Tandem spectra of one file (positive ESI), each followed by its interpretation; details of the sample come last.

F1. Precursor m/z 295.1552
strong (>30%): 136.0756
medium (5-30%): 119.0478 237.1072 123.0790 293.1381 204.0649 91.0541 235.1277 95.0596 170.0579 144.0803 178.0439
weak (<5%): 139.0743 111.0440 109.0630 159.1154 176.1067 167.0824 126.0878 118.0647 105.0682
Tentative formulas, best first: C17H19N4O+ (score 0.34, explains 82%). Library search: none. Retention 117 s.

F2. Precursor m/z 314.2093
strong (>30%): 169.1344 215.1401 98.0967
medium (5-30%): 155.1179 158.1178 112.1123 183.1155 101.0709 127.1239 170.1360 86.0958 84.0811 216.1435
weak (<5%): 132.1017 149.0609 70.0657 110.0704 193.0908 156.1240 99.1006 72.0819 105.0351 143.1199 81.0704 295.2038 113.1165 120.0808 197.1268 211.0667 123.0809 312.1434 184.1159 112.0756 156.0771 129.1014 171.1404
Fragments with one fitting formula: 127.1239 C7H15N2+, 112.1123 C7H14N+, 101.0709 C4H9N2O+, 98.0967 C6H12N+, 86.0958 C5H12N+, 84.0811 C5H10N+. Formula: undetermined. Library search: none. Retention 193 s.

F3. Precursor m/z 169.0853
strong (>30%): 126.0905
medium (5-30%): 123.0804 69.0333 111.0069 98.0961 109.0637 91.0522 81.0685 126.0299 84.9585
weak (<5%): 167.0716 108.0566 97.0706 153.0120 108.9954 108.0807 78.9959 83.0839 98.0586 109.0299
C9H13O3+; most likely C9H12O3 as [M+H]+. No structure assigned. Some main peaks are unassigned, so the spectrum may be mixed. Retention 117 s.

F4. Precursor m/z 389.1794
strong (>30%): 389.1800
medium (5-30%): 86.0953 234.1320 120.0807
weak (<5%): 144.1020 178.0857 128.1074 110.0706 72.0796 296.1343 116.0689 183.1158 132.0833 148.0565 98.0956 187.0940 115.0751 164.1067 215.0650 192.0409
C19H25N4O5+; most likely C19H24N4O5 as [M+H]+. No structure assigned. A better scan would help confirm this. (p = 0.84). Retention 178 s.
Peak assignments: 72.0796: C4H10N+ | 86.0953: C5H12N+ | 98.0956: C6H12N+ | 110.0706: C5H8N3+ | 115.0751: C6H11O2+ | 120.0807: C8H10N+ | 128.1074: C7H14NO+ | 144.1020: C7H14NO2+ | 164.1067: C10H14NO+ | 178.0857: C10H12NO2+ | 183.1158: C14H15+ | 215.0650: C8H11N2O5+ loss of C11H14N2 | 234.1320: C10H20NO5+ loss of C9H5N3 | 389.1800: C19H25N4O5+ precursor

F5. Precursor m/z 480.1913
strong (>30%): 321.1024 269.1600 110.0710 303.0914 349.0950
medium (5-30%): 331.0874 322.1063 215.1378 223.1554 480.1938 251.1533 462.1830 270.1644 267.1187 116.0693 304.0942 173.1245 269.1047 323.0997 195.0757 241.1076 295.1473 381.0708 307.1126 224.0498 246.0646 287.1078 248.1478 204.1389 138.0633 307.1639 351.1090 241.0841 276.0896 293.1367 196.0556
Precursor loses H2O to 462.1830. Fragments with one fitting formula: 116.0693 C5H10NO2+. Tentative formulas, best first: C29H26N3O4+ (score 0.26, explains 93%). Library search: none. Retention 114 s.

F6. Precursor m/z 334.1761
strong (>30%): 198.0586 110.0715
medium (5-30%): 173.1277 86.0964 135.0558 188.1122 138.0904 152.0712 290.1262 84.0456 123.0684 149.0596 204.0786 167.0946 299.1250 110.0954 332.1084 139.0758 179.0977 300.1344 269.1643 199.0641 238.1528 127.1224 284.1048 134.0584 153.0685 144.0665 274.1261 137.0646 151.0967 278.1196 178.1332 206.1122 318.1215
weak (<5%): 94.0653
Fragments with one fitting formula: 127.1224 C7H15N2+, 86.0964 C5H12N+, 84.0456 C4H6NO+. Formula: undetermined. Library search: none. Retention 189 s.

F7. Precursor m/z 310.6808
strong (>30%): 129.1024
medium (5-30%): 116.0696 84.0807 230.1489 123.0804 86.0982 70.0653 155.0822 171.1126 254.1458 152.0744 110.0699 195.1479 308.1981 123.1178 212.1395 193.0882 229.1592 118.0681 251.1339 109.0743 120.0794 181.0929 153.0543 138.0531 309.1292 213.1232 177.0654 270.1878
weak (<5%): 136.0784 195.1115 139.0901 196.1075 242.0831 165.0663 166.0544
Fragments with one fitting formula: 84.0807 C5H10N+, 70.0653 C4H8N+. Formula: undetermined. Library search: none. Retention 190 s.

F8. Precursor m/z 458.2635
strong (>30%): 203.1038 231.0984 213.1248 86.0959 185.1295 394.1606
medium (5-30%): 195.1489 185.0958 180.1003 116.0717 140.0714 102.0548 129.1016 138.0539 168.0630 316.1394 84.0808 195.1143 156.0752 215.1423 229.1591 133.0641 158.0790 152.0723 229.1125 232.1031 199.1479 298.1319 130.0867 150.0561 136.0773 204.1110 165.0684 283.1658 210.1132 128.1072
Tentative composition C25H36N3O5+. A better scan would help confirm this. (p = 0.68). Retention 198 s.
Peak assignments: 84.0808: C5H10N+ | 86.0959: C5H12N+ | 102.0548: C4H8NO2+ | 116.0717: C5H10NO2+ | 128.1072: C7H14NO+ | 129.1016: C6H13N2O+ | 130.0867: C6H12NO2+ | 133.0641: C9H9O+ | 138.0539: C7H8NO2+ | 140.0714: C7H10NO2+ | 150.0561: C8H8NO2+ | 156.0752: C6H10N3O2+ | 158.0790: C7H12NO3+ | 165.0684: C13H9+ | 168.0630: C8H10NO3+ | 180.1003: C10H14NO2+ | 185.0958: C13H13O+ | 185.1295: C9H17N2O2+ | 195.1489: C11H19N2O+ | 199.1479: C15H19+ | 204.1110: C11H14N3O+ | 210.1132: C11H16NO3+ | 215.1423: C15H19O+ | 229.1591: C16H21O+

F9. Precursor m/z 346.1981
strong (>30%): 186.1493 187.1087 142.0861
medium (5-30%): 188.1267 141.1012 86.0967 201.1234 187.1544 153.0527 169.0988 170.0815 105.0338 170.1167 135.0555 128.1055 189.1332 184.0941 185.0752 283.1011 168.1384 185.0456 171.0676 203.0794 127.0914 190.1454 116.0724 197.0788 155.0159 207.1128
C15H28N3O6+; most likely C15H27N3O6 as [M+H]+. No structure assigned. A better scan would help confirm this. (p = 0.92). Retention 174 s.
Peak assignments: 86.0967: C5H12N+ | 105.0338: C7H5O+ | 128.1055: C7H14NO+ | 135.0555: C7H7N2O+ | 141.1012: C7H13N2O+ | 142.0861: C7H12NO2+ | 168.1384: C10H18NO+ loss of C5H10N2O5 | 169.0988: C13H13+ loss of C2H15N3O6 | 170.0815: C8H12NO3+ loss of C7H16N2O3 | 170.1167: C9H16NO2+ loss of C6H12N2O4 | 185.0456: C8H9O5+ loss of C7H19N3O | 185.0752: C4H13N2O6+ loss of C11H15N | 186.1493: C10H20NO2+ loss of C5H8N2O4 | 187.1087: C8H15N2O3+ loss of C7H13NO3 | 188.1267: C9H18NO3+ loss of C6H10N2O3 | 201.1234: C9H17N2O3+ loss of C6H11NO3

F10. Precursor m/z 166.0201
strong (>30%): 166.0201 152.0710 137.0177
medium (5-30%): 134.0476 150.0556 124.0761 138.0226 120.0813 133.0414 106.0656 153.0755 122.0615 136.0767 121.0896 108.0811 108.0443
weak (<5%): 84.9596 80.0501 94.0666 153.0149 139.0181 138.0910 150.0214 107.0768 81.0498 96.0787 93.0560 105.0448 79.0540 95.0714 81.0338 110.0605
Formula: undetermined. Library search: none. Retention 193 s.

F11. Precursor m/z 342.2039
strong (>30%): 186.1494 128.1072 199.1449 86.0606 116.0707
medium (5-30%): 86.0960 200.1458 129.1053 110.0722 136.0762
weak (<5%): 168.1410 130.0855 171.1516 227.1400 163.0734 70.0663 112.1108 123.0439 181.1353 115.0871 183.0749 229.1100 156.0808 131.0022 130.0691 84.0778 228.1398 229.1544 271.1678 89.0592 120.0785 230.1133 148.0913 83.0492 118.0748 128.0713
Fragments with one fitting formula: 116.0707 C5H10NO2+, 86.0960 C5H12N+, 86.0606 C4H8NO+. Formula: undetermined. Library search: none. Retention 193 s.

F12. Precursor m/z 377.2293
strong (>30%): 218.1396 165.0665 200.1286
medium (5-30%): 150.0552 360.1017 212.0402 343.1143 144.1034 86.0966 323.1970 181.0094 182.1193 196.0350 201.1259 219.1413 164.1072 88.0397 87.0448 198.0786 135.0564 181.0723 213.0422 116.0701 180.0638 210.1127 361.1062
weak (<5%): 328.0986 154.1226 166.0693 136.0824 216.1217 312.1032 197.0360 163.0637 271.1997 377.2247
Tentative composition C17H33N2O7+. A better scan would help confirm this. (p = 0.55). Retention 185 s.
Peak assignments: 86.0966: C5H12N+ | 87.0448: C4H7O2+ | 88.0397: C3H6NO2+ | 116.0701: C5H10NO2+ | 135.0564: C7H7N2O+ | 150.0552: C8H8NO2+ | 154.1226: C9H16NO+ | 164.1072: C10H14NO+ | 165.0665: C8H9N2O2+ | 180.0638: C9H10NO3+ loss of C8H23NO4 | 181.0094: C3H5N2O7+ loss of C14H28 | 200.1286: C10H18NO3+ loss of C7H15NO4 | 201.1259: C14H17O+ loss of C3H16N2O6 | 216.1217: C10H18NO4+ loss of C7H15NO3 | 218.1396: C10H20NO4+ loss of C7H13NO3 | 323.1970: C17H27N2O4+ loss of 3 H2O | 377.2247: C17H33N2O7+ precursor

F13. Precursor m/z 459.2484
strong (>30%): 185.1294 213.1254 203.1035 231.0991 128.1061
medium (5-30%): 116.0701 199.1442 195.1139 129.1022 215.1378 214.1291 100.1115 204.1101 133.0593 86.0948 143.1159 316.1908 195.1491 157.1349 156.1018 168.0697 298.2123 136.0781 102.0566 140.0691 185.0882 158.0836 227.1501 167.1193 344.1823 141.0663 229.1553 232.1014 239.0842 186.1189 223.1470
C20H35N4O8+; most likely C20H34N4O8 as [M+H]+. No structure assigned. A better scan would help confirm this. (p = 0.74). Retention 197 s.
Peak assignments: 86.0948: C5H12N+ | 100.1115: C6H14N+ | 116.0701: C5H10NO2+ | 128.1061: C7H14NO+ | 129.1022: C6H13N2O+ | 133.0593: C4H9N2O3+ | 140.0691: C7H10NO2+ | 141.0663: C6H9N2O2+ | 143.1159: C7H15N2O+ | 156.1018: C8H14NO2+ | 185.1294: C9H17N2O2+ | 195.1491: C11H19N2O+ | 199.1442: C10H19N2O2+ | 213.1254: C15H17O+ | 215.1378: C10H19N2O3+ | 223.1470: C17H19+ | 227.1501: C10H19N4O2+ | 298.2123: C15H28N3O3+ loss of C5H7NO5 | 316.1908: C19H26NO3+ loss of CH9N3O5 | 344.1823: C15H26N3O6+ loss of C5H9NO2

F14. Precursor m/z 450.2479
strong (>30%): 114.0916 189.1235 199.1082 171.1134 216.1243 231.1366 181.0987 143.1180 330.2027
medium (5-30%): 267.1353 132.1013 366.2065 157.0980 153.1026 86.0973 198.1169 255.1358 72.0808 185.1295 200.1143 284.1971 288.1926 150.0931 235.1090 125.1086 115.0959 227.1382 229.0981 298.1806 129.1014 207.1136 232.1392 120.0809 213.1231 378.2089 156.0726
Precursor loses C6H10O5 to 288.1926. Fragments with one fitting formula: 125.1086 C7H13N2+, 86.0973 C5H12N+, 72.0808 C4H10N+. Formula: undetermined. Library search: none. Retention 199 s.

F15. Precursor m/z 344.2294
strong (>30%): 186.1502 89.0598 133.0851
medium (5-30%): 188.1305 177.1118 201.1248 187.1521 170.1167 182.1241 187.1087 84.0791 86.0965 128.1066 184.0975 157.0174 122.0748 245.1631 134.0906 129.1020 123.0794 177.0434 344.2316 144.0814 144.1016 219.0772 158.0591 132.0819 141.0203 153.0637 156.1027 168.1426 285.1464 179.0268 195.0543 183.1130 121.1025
Ion formula C14H34NO8+; adduct and structure open. Class: Organooxygen compounds. A better scan would help confirm this. (p = 0.92). Retention 185 s.
Peak assignments: 89.0598: C4H9O2+ | 121.1025: C9H13+ | 123.0794: C8H11O+ | 133.0851: C6H13O3+ | 156.1027: C8H14NO2+ loss of C6H20O6 | 170.1167: C9H16NO2+ loss of C5H18O6 | 177.1118: C8H17O4+ loss of C6H17NO4 | 184.0975: C9H14NO3+ loss of C5H20O5 | 186.1502: C10H20NO2+ loss of C4H14O6

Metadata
Organism: Homo sapiens
Mass spectrometer: maXis
Preparation in this study: Dry fecal swabs extracted with 90% ethanol, resuspended in 50% methanol; internal standards sulfonamides; C18 reverse-phase UHPLC, Bruker maXis Impact HD, positive ESI.
Sample metadata: extract: 90% ethanol, resuspended in 50% methanol; method: C18 RP-UHPLC, positive ESI, Bruker maXis Impact HD; material: feces (swab extract)
Title: feeding study
